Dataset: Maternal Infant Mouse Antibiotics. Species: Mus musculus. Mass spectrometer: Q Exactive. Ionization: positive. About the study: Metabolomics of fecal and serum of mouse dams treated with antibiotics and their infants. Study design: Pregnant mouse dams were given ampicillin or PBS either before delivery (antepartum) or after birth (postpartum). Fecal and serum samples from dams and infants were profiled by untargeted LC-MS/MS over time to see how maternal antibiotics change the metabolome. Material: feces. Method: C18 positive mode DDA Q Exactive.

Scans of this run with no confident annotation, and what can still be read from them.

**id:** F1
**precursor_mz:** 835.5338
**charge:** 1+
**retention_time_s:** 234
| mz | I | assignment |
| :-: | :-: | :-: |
| 431.2773 | 56 | C24H40NaO5+ |
| 430.2646 | 7 |  |
| 429.2615 | 100 | C24H38NaO5+ |
| 428.2480 | 11 |  |
| 427.2461 | 42 | C24H36NaO5+ |
| 426.3199 | 5 |  |
| 392.2876 | 8 |  |
| 391.2852 | 17 | C24H39O4+ |
| 374.2773 | 15 |  |
| 373.2743 | 38 | C24H37O3+ |
| 356.2675 | 19 |  |
| 355.2634 | 35 | C24H35O2+ |
| 337.2530 | 10 | C24H33O+ |
| 173.1325 | 5 | C13H17+ |
| 161.1327 | 7 | C12H17+ |
| 159.1171 | 11 | C12H15+ |
| 147.1169 | 6 | C11H15+ |
| 145.1013 | 5 | C11H13+ |
| 133.1012 | 6 | C10H13+ |
| 131.0858 | 5 | C10H11+ |
| 105.0700 | 5 | C8H9+ |
| 81.0700 | 6 | C6H9+ |
//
Tentative composition C48H76NaO10+. Estimated probability 0.78.

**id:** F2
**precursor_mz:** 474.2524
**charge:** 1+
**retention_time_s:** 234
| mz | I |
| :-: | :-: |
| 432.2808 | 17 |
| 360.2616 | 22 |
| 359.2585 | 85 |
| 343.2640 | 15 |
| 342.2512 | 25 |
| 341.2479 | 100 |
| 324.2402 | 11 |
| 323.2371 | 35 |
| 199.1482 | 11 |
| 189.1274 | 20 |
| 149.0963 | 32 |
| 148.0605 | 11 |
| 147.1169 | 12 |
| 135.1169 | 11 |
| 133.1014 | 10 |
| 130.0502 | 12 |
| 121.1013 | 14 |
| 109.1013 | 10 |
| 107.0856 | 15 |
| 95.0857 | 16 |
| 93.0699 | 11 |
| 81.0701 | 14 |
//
Small ions: 149.0963 C10H13O+, 148.0605 C5H10NO4+, 147.1169 C11H15+, 135.1169 C10H15+, 133.1014 C10H13+, 130.0502 C5H8NO3+, 121.1013 C9H13+, 109.1013 C8H13+, 107.0856 C8H11+, 95.0857 C7H11+, 93.0699 C7H9+, 81.0701 C6H9+.

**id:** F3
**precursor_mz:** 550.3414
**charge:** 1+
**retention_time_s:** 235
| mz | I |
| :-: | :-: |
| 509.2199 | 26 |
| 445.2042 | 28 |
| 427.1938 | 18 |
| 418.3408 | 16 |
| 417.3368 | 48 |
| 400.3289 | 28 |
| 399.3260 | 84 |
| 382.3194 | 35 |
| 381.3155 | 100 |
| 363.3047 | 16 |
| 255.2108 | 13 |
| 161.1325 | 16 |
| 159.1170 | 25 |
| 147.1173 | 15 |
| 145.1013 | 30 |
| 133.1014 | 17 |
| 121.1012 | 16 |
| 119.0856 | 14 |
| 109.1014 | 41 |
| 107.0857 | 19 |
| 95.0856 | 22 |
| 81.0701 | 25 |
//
Likely formula C27H48O8S ([M+NH4]+, ion C27H52NO8S+).

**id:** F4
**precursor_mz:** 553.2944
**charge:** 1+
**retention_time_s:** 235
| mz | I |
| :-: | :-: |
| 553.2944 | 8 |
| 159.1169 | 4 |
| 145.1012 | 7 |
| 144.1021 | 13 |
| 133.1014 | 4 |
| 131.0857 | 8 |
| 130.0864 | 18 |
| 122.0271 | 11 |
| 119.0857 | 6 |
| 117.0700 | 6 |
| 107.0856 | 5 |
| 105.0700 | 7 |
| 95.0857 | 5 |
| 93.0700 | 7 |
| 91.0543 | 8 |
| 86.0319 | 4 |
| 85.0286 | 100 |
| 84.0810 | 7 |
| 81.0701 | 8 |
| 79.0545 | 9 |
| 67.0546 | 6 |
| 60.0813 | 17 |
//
Tentative formulas, best first: C28H45N2O7S+ (score 0.55, explains 97%). Assuming C28H45N2O7S+: main product ions: 159.1169 C12H15+, 145.1012 C11H13+, 144.1021 C7H14NO2+, 131.0857 C10H11+, 130.0864 C6H12NO2+, 122.0271 C3H8NO2S+, 119.0857 C9H11+, 117.0700 C9H9+, 107.0856 C8H11+, 105.0700 C8H9+, 95.0857 C7H11+, 93.0700 C7H9+, 91.0543 C7H7+, 85.0286 C4H5O2+, 84.0810 C5H10N+, 81.0701 C6H9+, 79.0545 C6H7+, 67.0546 C5H7+, 60.0813 C3H10N+.

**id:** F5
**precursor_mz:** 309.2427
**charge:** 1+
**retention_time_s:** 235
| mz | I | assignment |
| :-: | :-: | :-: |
| 277.2165 | 100 | C18H29O2+ loss of CH4O |
| 161.1326 | 33 | C12H17+ |
| 151.1119 | 67 | C10H15O+ |
| 135.1169 | 45 | C10H15+ |
| 133.1014 | 33 | C10H13+ |
| 125.0963 | 37 | C8H13O+ |
| 121.1013 | 32 | C9H13+ |
| 111.0804 | 31 | C7H11O+ |
| 109.1012 | 44 | C8H13+ |
| 107.0856 | 62 | C8H11+ |
| 105.0699 | 30 | C8H9+ |
| 99.0805 | 59 | C6H11O+ |
| 97.1013 | 42 | C7H13+ |
| 95.0856 | 60 | C7H11+ |
| 95.0492 | 30 | C6H7O+ |
| 93.0699 | 72 | C7H9+ |
| 83.0857 | 41 | C6H11+ |
| 81.0701 | 86 | C6H9+ |
| 71.0859 | 73 | C5H11+ |
| 69.0702 | 31 | C5H9+ |
| 67.0546 | 56 | C5H7+ |
| 55.0548 | 30 | C4H7+ |
//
Tentatively the lipid FA 18:3;O methyl ester (C19H32O3, [M+H]+). Estimated probability 0.62.

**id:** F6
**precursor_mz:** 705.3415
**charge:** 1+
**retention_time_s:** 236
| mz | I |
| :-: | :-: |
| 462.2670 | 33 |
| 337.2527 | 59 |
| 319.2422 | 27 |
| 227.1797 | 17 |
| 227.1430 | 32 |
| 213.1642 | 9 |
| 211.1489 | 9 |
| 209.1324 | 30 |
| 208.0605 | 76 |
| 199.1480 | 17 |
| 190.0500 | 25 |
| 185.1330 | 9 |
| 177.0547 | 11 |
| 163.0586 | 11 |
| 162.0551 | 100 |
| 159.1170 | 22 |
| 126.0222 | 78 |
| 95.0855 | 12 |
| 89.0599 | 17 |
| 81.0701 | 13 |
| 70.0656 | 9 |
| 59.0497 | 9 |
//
Small ions: 159.1170 C12H15+, 95.0855 C7H11+, 89.0599 C4H9O2+, 81.0701 C6H9+, 70.0656 C4H8N+, 59.0497 C3H7O+. Often a marker: 89.0599 (polyethylene glycol unit); isomers are possible.

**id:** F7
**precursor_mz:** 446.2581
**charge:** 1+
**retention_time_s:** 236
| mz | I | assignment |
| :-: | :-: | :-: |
| 446.2551 | 15 | precursor |
| 318.1372 | 4 | C14H24NO5S+ |
| 271.2060 | 3 |  |
| 255.2108 | 4 | C19H27+ |
| 253.1916 | 15 |  |
| 216.1054 | 6 | C10H18NO2S+ |
| 159.1171 | 3 |  |
| 141.1106 | 3 |  |
| 140.1071 | 32 | C8H14NO+ |
| 125.0792 | 9 |  |
| 124.0759 | 100 | C7H10NO+ |
| 121.1013 | 3 |  |
| 120.0657 | 5 | C4H10NO3+ |
| 119.0856 | 3 |  |
| 109.1013 | 4 |  |
| 107.0857 | 4 |  |
| 95.0857 | 4 | C7H11+ |
| 84.0809 | 3 |  |
| 81.0702 | 6 | C6H9+ |
| 75.0266 | 5 | C3H7S+ |
| 69.0702 | 9 | C5H9+ |
| 67.0546 | 3 |  |
//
Likely formula C22H39NO6S ([M+H]+, ion C22H40NO6S+). A better scan would help confirm this. Estimated probability 0.71.

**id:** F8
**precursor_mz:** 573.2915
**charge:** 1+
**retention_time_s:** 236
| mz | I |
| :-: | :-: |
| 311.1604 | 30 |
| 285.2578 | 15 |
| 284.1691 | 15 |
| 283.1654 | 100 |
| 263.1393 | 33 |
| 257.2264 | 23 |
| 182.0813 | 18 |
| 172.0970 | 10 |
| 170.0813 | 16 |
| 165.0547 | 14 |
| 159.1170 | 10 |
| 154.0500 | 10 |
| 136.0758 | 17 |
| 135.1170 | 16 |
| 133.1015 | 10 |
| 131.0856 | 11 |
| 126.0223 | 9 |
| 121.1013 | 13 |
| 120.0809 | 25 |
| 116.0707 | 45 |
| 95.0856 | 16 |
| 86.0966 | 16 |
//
Small ions: 172.0970 C8H14NO3+, 170.0813 C8H12NO3+, 159.1170 C12H15+, 154.0500 C7H8NO3+, 136.0758 C8H10NO+, 135.1170 C10H15+, 133.1015 C10H13+, 131.0856 C10H11+, 121.1013 C9H13+, 120.0809 C8H10N+, 116.0707 C5H10NO2+, 95.0856 C7H11+, 86.0966 C5H12N+. Often a marker: 136.0758 (tyrosine immonium), 120.0809 (phenylalanine immonium), 86.0966 (leucine or isoleucine immonium); isomers are possible.

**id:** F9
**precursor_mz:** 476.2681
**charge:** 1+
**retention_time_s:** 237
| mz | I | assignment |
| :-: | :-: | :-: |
| 361.2736 | 13 |  |
| 344.2666 | 29 |  |
| 343.2635 | 100 |  |
| 326.2564 | 10 |  |
| 325.2528 | 41 |  |
| 307.2420 | 18 |  |
| 283.2419 | 9 | C21H31+ |
| 203.1433 | 16 | C14H19O+ |
| 189.1275 | 57 | C13H17O+ |
| 175.1120 | 12 | C12H15O+ |
| 159.1171 | 9 | C12H15+ |
| 151.0757 | 10 | C9H11O2+ |
| 149.0963 | 90 | C10H13O+ |
| 147.1170 | 13 | C11H15+ |
| 135.1171 | 11 | C10H15+ |
| 133.1013 | 11 | C10H13+ |
| 123.1170 | 9 | C9H15+ |
| 121.1013 | 18 | C9H13+ |
| 109.1013 | 14 | C8H13+ |
| 107.0856 | 17 | C8H11+ |
| 95.0856 | 17 | C7H11+ |
| 81.0701 | 18 | C6H9+ |
//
Likely formula C23H38O7S ([M+NH4]+, ion C23H42NO7S+). A better scan would help confirm this. Estimated probability 0.88.
Candidates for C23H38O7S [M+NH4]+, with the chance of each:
CC(CC(=O)O)C1CCC2C3C(O)CC4CC(OS(=O)(=O)O)CCC4(C)C3CCC12C (in silico) 0.05
CC(CC(=O)O)C1CCC2C3C(OS(=O)(=O)O)CC4CC(O)CCC4(C)C3CCC12C (in silico) 0.05
Deoxycholic acid 3-sulfate, CC(CCC(=O)O)C1CCC2C3CCC4CC(OS(=O)(=O)O)CCC4(C)C3CC(O)C12 0.03
something else 0.87

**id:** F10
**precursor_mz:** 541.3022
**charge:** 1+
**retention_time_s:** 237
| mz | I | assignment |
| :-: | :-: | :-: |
| 427.2421 | 3 |  |
| 426.2392 | 12 | C24H32N3O4+ |
| 382.2130 | 3 |  |
| 280.1740 | 7 |  |
| 279.1706 | 44 | C15H23N2O3+ |
| 263.1393 | 21 | C14H19N2O3+ |
| 252.1790 | 15 |  |
| 251.1756 | 100 | C14H23N2O2+ |
| 235.1444 | 10 | C13H19N2O2+ |
| 207.1494 | 26 | C12H19N2O+ |
| 162.1125 | 4 |  |
| 140.1071 | 18 | C8H14NO+ |
| 139.0947 | 7 |  |
| 138.0915 | 89 | C8H12NO+ |
| 122.0602 | 12 | C7H8NO+ |
| 121.0842 | 3 |  |
| 120.0809 | 33 | C8H10N+ |
| 117.0740 | 3 |  |
| 116.0707 | 51 | C5H10NO2+ |
| 96.0809 | 4 |  |
| 94.0653 | 4 |  |
| 70.0655 | 9 | C4H8N+ |
//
Likely formula C29H40N4O6 ([M+H]+, ion C29H41N4O6+). Estimated probability 0.73.

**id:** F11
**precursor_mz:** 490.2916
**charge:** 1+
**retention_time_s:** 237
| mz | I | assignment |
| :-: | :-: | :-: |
| 263.1475 | 4 |  |
| 262.1440 | 13 | C15H20NO3+ |
| 235.1524 | 4 |  |
| 234.1491 | 30 | C14H20NO2+ |
| 229.1550 | 5 | C11H21N2O3+ |
| 189.1273 | 3 |  |
| 165.0911 | 4 | C10H13O2+ |
| 159.1171 | 3 |  |
| 149.0962 | 6 | C10H13O+ |
| 147.1171 | 4 |  |
| 135.1169 | 3 |  |
| 119.0857 | 3 |  |
| 116.0707 | 31 | C5H10NO2+ |
| 109.1012 | 5 | C8H13+ |
| 107.0856 | 4 | C8H11+ |
| 95.0857 | 4 | C7H11+ |
| 93.0700 | 3 |  |
| 87.0999 | 6 |  |
| 86.0966 | 100 | C5H12N+ |
| 81.0701 | 4 | C6H9+ |
| 70.0655 | 5 | C4H8N+ |
| 69.0702 | 5 | C5H9+ |
//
Tentative composition C26H40N3O6+. Estimated probability 0.86.

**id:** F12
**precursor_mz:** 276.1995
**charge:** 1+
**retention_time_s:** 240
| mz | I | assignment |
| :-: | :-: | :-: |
| 259.1729 | 100 | C14H27O2S+ loss of NH3 |
| 181.1588 | 38 | C12H21O+ loss of C2H9NOS |
| 171.1382 | 88 | C10H19O2+ |
| 163.1484 | 73 | C12H19+ |
| 157.0498 | 27 |  |
| 135.1169 | 41 | C10H15+ |
| 125.0963 | 23 | C8H13O+ |
| 123.1170 | 25 | C9H15+ |
| 121.1014 | 48 | C9H13+ |
| 119.0857 | 31 | C9H11+ |
| 109.1013 | 33 | C8H13+ |
| 107.0856 | 45 | C8H11+ |
| 105.0701 | 23 | C8H9+ |
| 97.0649 | 22 | C6H9O+ |
| 95.0856 | 44 | C7H11+ |
| 93.0700 | 50 | C7H9+ |
| 83.0857 | 43 | C6H11+ |
| 81.0701 | 52 | C6H9+ |
| 79.0545 | 21 | C6H7+ |
| 69.0703 | 27 | C5H9+ |
| 67.0546 | 28 | C5H7+ |
| 61.0112 | 22 | C2H5S+ |
//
Tentative composition C14H30NO2S+. A better scan would help confirm this. Estimated probability 0.72.

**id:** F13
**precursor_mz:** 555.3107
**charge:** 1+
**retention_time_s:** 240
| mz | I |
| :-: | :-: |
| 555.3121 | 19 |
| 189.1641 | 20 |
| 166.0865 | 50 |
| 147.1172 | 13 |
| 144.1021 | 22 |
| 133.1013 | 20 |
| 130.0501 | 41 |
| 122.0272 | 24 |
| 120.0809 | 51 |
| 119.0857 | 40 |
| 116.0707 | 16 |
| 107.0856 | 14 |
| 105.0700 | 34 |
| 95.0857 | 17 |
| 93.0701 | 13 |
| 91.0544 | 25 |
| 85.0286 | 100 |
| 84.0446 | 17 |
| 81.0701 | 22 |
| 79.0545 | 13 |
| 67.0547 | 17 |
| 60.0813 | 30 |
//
Tentative formulas, best first: C28H47N2O7S+ (score 0.68, explains 100%). Assuming C28H47N2O7S+: main product ions: 189.1641 C14H21+, 166.0865 C9H12NO2+, 147.1172 C11H15+, 144.1021 C7H14NO2+, 133.1013 C10H13+, 130.0501 C5H8NO3+, 122.0272 C3H8NO2S+, 120.0809 C8H10N+, 119.0857 C9H11+, 116.0707 C5H10NO2+, 107.0856 C8H11+, 105.0700 C8H9+, 95.0857 C7H11+, 93.0701 C7H9+, 91.0544 C7H7+, 85.0286 C4H5O2+, 84.0446 C4H6NO+, 81.0701 C6H9+, 79.0545 C6H7+, 67.0547 C5H7+, 60.0813 C3H10N+.

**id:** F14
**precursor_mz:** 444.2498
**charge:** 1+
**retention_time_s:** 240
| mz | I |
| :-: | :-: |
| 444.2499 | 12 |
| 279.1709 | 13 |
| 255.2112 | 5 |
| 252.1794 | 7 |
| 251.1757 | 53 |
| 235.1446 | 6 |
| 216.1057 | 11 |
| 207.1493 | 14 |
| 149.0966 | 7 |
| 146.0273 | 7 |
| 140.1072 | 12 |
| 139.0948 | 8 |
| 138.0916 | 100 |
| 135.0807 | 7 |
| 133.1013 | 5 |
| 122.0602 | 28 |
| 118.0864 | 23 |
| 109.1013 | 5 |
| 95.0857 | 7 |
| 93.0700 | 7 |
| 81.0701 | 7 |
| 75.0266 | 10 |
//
Tentative formulas, best first: C24H34N3O5+ (score 0.58, explains 80%). If right, neutral C24H33N3O5, [M+H]+. Assuming C24H34N3O5+: main product ions: 279.1709 C15H23N2O3+, 255.2112 C19H27+, 251.1757 C14H23N2O2+, 235.1446 C13H19N2O2+, 207.1493 C12H19N2O+, 149.0966 C10H13O+, 140.1072 C8H14NO+, 138.0916 C8H12NO+, 135.0807 C9H11O+, 133.1013 C10H13+, 122.0602 C7H8NO+, 118.0864 C5H12NO2+, 109.1013 C8H13+, 95.0857 C7H11+, 93.0700 C7H9+, 81.0701 C6H9+.

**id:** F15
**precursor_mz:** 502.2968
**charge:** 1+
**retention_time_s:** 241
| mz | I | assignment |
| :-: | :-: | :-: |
| 502.2961 | 100 | precursor |
| 277.2168 | 39 | C18H29O2+ |
| 162.0551 | 16 | C9H8NO2+ |
| 149.1328 | 18 | C11H17+ |
| 149.0965 | 13 | C10H13O+ |
| 147.1169 | 16 | C11H15+ |
| 145.1013 | 18 | C11H13+ |
| 144.0659 | 15 | C6H10NO3+ |
| 135.1169 | 19 | C10H15+ |
| 133.1013 | 18 | C10H13+ |
| 126.0220 | 15 | C2H8NO3S+ |
| 121.1014 | 21 | C9H13+ |
| 118.0864 | 20 | C5H12NO2+ |
| 109.1014 | 25 | C8H13+ |
| 109.0649 | 16 | C7H9O+ |
| 107.0857 | 24 | C8H11+ |
| 105.0701 | 17 | C8H9+ |
| 95.0857 | 27 | C7H11+ |
| 93.0700 | 37 | C7H9+ |
| 81.0701 | 21 | C6H9+ |
| 69.0703 | 21 | C5H9+ |
| 67.0546 | 17 | C5H7+ |
//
Likely formula C27H45NO4S ([M+Na]+, ion C27H45NNaO4S+). Class: Steroids and steroid derivatives. Another ion of the same compound would help confirm this. Estimated probability 0.80.

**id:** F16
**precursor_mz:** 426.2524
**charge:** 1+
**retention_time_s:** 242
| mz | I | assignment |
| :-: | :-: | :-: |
| 378.2029 | 20 |  |
| 377.1996 | 93 | C18H33O6S+ loss of CH7NO |
| 359.1891 | 46 | C18H31O5S+ loss of CH9NO2 |
| 341.1785 | 20 | C18H29O4S+ loss of CH11NO3 |
| 309.2427 | 23 |  |
| 295.2270 | 48 | C18H31O3+ |
| 277.2165 | 100 | C18H29O2+ |
| 249.2215 | 31 | C17H29O+ |
| 231.2109 | 41 | C17H27+ |
| 147.1170 | 20 | C11H15+ |
| 139.1119 | 30 | C9H15O+ |
| 137.0962 | 19 | C9H13O+ |
| 135.1170 | 20 | C10H15+ |
| 133.1013 | 21 | C10H13+ |
| 121.1013 | 26 | C9H13+ |
| 119.0857 | 21 | C9H11+ |
| 109.1013 | 37 | C8H13+ |
| 95.0856 | 29 | C7H11+ |
| 93.0700 | 21 | C7H9+ |
| 81.0701 | 31 | C6H9+ |
| 69.0702 | 22 | C5H9+ |
| 67.0546 | 21 | C5H7+ |
//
Likely formula C19H36O7S ([M+NH4]+, ion C19H40NO7S+). Estimated probability 0.76.

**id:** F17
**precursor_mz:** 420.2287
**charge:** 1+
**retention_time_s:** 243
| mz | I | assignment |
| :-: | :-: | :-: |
| 387.2535 | 3 |  |
| 369.2433 | 3 |  |
| 351.2321 | 3 |  |
| 303.1711 | 6 | C17H23N2O3+ |
| 296.1481 | 17 |  |
| 295.1445 | 100 | C18H19N2O2+ |
| 291.1706 | 11 | C16H23N2O3+ |
| 180.1022 | 22 | C10H14NO2+ |
| 167.0899 | 6 |  |
| 166.0865 | 63 | C9H12NO2+ |
| 149.0963 | 5 | C10H13O+ |
| 133.1015 | 2 |  |
| 131.0687 | 4 |  |
| 130.0654 | 34 | C9H8N+ |
| 124.0761 | 3 |  |
| 121.1013 | 3 |  |
| 119.0856 | 3 |  |
| 109.1014 | 4 | C8H13+ |
| 107.0857 | 3 |  |
| 95.0857 | 3 |  |
| 93.0702 | 3 |  |
| 81.0701 | 3 |  |
//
Likely formula C25H29N3O3 ([M+H]+, ion C25H30N3O3+). Estimated probability 0.80.

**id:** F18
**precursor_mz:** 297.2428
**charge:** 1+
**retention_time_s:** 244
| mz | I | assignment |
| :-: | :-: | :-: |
| 279.2323 | 12 | C18H31O2+ loss of H2O |
| 261.2220 | 9 | C18H29O+ loss of 2 H2O |
| 161.1328 | 16 | C12H17+ |
| 147.1170 | 17 | C11H15+ |
| 137.1329 | 10 | C10H17+ |
| 135.1171 | 18 | C10H15+ |
| 133.1015 | 15 | C10H13+ |
| 123.1170 | 25 | C9H15+ |
| 121.1014 | 22 | C9H13+ |
| 119.0858 | 9 | C9H11+ |
| 109.1013 | 54 | C8H13+ |
| 107.0856 | 15 | C8H11+ |
| 105.0699 | 11 | C8H9+ |
| 97.1013 | 14 | C7H13+ |
| 95.0856 | 100 | C7H11+ |
| 93.0701 | 15 | C7H9+ |
| 83.0858 | 15 | C6H11+ |
| 81.0701 | 92 | C6H9+ |
| 79.0545 | 11 | C6H7+ |
| 69.0703 | 13 | C5H9+ |
| 67.0547 | 49 | C5H7+ |
| 55.0548 | 9 | C4H7+ |
//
Tentatively the lipid FA 18:1;O2 (C18H34O4, [M+H-H2O]+). Estimated probability 0.55.

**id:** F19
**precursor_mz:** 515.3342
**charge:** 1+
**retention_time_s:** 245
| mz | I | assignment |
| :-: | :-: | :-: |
| 515.3345 | 49 | precursor |
| 436.3439 | 25 |  |
| 384.2983 | 15 |  |
| 383.2948 | 100 | C26H39O2+ |
| 366.2882 | 12 |  |
| 365.2847 | 50 | C26H37O+ |
| 261.1677 | 9 |  |
| 260.1647 | 15 |  |
| 242.1551 | 9 |  |
| 239.1799 | 10 | C18H23+ |
| 232.1699 | 14 |  |
| 230.1542 | 12 |  |
| 145.1015 | 12 | C11H13+ |
| 135.1169 | 12 | C10H15+ |
| 133.1014 | 11 | C10H13+ |
| 121.1015 | 9 | C9H13+ |
| 113.0962 | 15 | C7H13O+ |
| 109.1013 | 9 | C8H13+ |
| 107.0857 | 10 | C8H11+ |
| 95.0858 | 16 | C7H11+ |
| 91.8918 | 10 |  |
| 81.0702 | 11 | C6H9+ |
//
Tentative composition C29H48NaO6+. A better scan would help confirm this. Estimated probability 0.77.

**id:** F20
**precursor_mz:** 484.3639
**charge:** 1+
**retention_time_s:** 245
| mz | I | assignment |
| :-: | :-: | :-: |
| 413.3042 | 38 |  |
| 395.2950 | 24 | C27H39O2+ loss of H11NO4 |
| 277.2166 | 79 | C18H29O2+ |
| 255.2108 | 22 | C19H27+ |
| 173.1329 | 20 | C13H17+ |
| 162.1127 | 100 | C7H16NO3+ |
| 161.1328 | 20 | C12H17+ |
| 149.1327 | 22 | C11H17+ |
| 147.1171 | 22 | C11H15+ |
| 145.1013 | 29 | C11H13+ |
| 135.1170 | 31 | C10H15+ |
| 121.1014 | 26 | C9H13+ |
| 121.0649 | 30 | C8H9O+ |
| 119.0857 | 25 | C9H11+ |
| 109.1013 | 28 | C8H13+ |
| 107.0856 | 37 | C8H11+ |
| 95.0857 | 42 | C7H11+ |
| 93.0700 | 35 | C7H9+ |
| 85.0649 | 26 | C5H9O+ |
| 81.0702 | 40 | C6H9+ |
| 77.0224 | 21 |  |
| 75.0266 | 30 |  |
//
The ion is C27H50NO6+. Class: Steroids and steroid derivatives. A better scan would help confirm this. Estimated probability 0.97.

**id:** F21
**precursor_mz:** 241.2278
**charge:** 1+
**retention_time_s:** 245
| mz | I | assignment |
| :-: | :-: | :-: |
| 241.2277 | 100 | precursor |
| 229.1433 | 3 |  |
| 223.1696 | 3 |  |
| 159.9692 | 5 |  |
| 147.1171 | 4 |  |
| 131.9745 | 5 |  |
| 131.0857 | 3 |  |
| 121.1013 | 6 | C9H13+ |
| 111.1170 | 5 | C8H15+ |
| 109.1014 | 6 | C8H13+ |
| 107.0856 | 6 | C8H11+ |
| 97.1013 | 8 | C7H13+ |
| 95.0857 | 14 | C7H11+ |
| 93.0700 | 4 | C7H9+ |
| 83.0857 | 9 | C6H11+ |
| 81.0702 | 9 | C6H9+ |
| 73.0400 | 83 | C2H5N2O+ |
| 69.0703 | 8 | C5H9+ |
| 67.0546 | 4 | C5H7+ |
| 61.0401 | 11 |  |
| 57.0704 | 3 | C4H9+ |
| 55.0548 | 4 | C4H7+ |
//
Tentative composition C14H29N2O+. Estimated probability 0.76.

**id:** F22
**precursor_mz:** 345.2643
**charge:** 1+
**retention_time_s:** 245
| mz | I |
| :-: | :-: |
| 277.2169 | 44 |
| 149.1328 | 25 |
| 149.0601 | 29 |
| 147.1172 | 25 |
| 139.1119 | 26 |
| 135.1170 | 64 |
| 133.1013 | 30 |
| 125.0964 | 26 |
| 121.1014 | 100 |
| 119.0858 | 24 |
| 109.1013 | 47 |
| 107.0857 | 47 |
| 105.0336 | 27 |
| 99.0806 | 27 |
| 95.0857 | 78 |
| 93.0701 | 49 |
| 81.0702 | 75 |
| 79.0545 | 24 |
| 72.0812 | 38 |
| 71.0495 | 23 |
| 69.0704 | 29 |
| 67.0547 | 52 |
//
Small ions: 139.1119 C9H15O+, 135.1170 C10H15+, 133.1013 C10H13+, 125.0964 C8H13O+, 121.1014 C9H13+, 119.0858 C9H11+, 109.1013 C8H13+, 107.0857 C8H11+, 99.0806 C6H11O+, 95.0857 C7H11+, 93.0701 C7H9+, 81.0702 C6H9+, 79.0545 C6H7+, 72.0812 C4H10N+, 71.0495 C4H7O+, 69.0704 C5H9+, 67.0547 C5H7+.
